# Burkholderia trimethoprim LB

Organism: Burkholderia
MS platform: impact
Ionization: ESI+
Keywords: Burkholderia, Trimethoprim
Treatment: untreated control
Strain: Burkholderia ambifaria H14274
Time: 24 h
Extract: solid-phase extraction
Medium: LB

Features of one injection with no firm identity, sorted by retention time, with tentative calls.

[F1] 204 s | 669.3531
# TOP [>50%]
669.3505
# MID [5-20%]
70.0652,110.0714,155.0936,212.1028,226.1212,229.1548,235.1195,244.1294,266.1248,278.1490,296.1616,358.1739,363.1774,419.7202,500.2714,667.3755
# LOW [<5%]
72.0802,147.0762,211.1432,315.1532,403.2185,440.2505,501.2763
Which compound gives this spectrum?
Low-mass fragments fit 147.0762 C5H11N2O3+, 72.0802 C4H10N+, 70.0652 C4H8N+. No formula scored well. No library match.

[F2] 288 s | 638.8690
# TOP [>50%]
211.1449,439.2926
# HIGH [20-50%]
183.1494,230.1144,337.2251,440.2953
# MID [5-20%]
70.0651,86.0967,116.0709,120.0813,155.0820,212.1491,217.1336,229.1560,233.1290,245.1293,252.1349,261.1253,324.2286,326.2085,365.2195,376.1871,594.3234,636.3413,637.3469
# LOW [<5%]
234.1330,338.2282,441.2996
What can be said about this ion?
Low-mass fragments fit 120.0813 C8H10N+, 116.0709 C5H10NO2+, 86.0967 C5H12N+, 70.0651 C4H8N+. No formula scored well. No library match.

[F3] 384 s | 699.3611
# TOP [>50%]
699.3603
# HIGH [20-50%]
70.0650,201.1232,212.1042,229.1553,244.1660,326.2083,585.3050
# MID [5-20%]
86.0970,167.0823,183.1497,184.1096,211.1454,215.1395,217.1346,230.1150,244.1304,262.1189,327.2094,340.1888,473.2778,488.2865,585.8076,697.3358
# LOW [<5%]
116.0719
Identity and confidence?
Low-mass fragments fit 86.0970 C5H12N+, 70.0650 C4H8N+. No formula scored well. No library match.

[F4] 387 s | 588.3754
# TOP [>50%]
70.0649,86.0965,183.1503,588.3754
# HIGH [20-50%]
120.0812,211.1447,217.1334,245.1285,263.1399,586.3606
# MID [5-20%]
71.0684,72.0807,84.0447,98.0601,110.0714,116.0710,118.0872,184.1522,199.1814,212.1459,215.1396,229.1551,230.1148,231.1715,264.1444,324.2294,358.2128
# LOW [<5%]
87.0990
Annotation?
Tentatively CCC(C)C(NC(=O)C1CCCN1C(=O)C(N)Cc1ccccc1)C(=O)NC(CC(C)C)C(=O)NC(C(=O)O)C(C)C or a related isomer (C31H49N5O6, [M+H]+).
Ranked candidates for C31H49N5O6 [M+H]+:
  30% CCC(C)C(NC(=O)C(NC(=O)C1CCCN1C(=O)C(N)Cc1ccccc1)C(C)CC)C(=O)NC(C(=O)O)C(C)C
  8% CCC(C)C(NC(=O)C1CCCN1C(=O)C(N)Cc1ccccc1)C(=O)NC(CC(C)C)C(=O)NC(C(=O)O)C(C)C
  62% other
Peaks:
  70.0649 C4H8N+
  72.0807 C4H10N+
  84.0447 C4H6NO+
  86.0965 C5H12N+
  98.0601 C5H8NO+
  110.0714 C5H8N3+
  116.0710 C5H10NO2+
  118.0872 C5H12NO2+
  120.0812 C8H10N+
  199.1814 C11H23N2O+
  211.1447 C11H19N2O2+
  215.1396 C10H19N2O3+
  217.1334 C13H17N2O+
  229.1551 C11H21N2O3+
  231.1715 C11H23N2O3+
  245.1285 C14H17N2O2+
  263.1399 C14H19N2O3+
  358.2128 C20H28N3O3+
  588.3754 C31H50N5O6+ (precursor)

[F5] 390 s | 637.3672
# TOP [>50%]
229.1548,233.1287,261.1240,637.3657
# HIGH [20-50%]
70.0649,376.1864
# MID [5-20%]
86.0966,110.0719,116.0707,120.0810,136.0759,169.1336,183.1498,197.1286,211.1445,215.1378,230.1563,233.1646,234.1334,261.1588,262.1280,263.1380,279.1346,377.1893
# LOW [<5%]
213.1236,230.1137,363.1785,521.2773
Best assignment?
Low-mass fragments fit 136.0759 C8H10NO+, 120.0810 C8H10N+, 116.0707 C5H10NO2+, 86.0966 C5H12N+, 70.0649 C4H8N+. No formula scored well. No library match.

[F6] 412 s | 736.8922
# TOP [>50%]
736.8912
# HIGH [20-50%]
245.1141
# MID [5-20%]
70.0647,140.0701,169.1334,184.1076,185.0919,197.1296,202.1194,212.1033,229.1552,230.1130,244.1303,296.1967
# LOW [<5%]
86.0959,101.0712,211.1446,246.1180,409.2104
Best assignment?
Low-mass fragments fit 101.0712 C4H9N2O+, 86.0959 C5H12N+, 70.0647 C4H8N+. No formula scored well. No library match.

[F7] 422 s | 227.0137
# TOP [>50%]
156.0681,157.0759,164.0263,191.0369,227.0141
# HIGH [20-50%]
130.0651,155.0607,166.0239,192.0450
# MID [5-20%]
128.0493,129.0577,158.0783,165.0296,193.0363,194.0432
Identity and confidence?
[M+H]+ of C10H8Cl2N2, probably aminopyrrolnitrin, Nc1c(Cl)cccc1-c1c[nH]cc1Cl.
Ranked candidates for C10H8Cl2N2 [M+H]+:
  72% aminopyrrolnitrin, Nc1c(Cl)cccc1-c1c[nH]cc1Cl
  28% other
Peaks:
  128.0493 C9H6N+ (CH3Cl2N lost)
  130.0651 C9H8N+ (CHCl2N lost)
  157.0759 C10H9N2+ (Cl2 lost)
  164.0263 C9H7ClN+ (CH2ClN lost)
  191.0369 C10H8ClN2+ (HCl lost)
  192.0450 C10H9ClN2+•
  227.0141 C10H9Cl2N2+ (precursor)

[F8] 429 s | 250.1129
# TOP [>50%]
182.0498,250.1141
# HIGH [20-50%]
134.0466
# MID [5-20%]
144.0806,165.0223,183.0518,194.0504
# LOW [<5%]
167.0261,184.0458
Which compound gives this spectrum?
Neutral losses: C4H8 to 194.0504, C5H8 to 182.0498. No formula scored well. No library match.

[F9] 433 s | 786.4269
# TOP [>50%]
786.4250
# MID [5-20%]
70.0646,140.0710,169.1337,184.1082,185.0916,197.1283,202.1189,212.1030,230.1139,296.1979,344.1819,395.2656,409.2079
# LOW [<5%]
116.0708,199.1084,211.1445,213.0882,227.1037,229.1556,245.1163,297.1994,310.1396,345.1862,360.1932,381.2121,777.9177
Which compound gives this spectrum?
Low-mass fragments fit 169.1337 C9H17N2O+, 140.0710 C7H10NO2+, 116.0708 C5H10NO2+, 70.0646 C4H8N+. No formula scored well. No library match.

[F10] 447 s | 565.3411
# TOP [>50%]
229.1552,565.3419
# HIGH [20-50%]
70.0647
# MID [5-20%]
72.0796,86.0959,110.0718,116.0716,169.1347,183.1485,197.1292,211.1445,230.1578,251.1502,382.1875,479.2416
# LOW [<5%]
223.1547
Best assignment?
Low-mass fragments fit 86.0959 C5H12N+, 70.0647 C4H8N+. No formula scored well. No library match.
